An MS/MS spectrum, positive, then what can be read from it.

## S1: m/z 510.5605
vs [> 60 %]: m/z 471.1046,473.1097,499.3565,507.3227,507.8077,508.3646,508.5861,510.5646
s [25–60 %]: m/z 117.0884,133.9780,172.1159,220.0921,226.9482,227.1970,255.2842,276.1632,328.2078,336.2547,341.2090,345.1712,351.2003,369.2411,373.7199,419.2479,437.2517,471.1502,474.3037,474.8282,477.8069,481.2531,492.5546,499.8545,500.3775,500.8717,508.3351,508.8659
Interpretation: Ion formula probably C34H72NO+. A better scan would help confirm this. Retention time: 585 s.

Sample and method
Species: Cyanobacteria
Acquired on: maXis
Study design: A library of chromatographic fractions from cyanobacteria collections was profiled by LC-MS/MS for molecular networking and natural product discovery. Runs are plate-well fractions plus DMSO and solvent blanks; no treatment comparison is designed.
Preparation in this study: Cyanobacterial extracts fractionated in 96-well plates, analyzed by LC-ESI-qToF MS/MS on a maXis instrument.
This injection: method: LC-ESI-qToF MS/MS, maXis
Title: Cyanobacteria
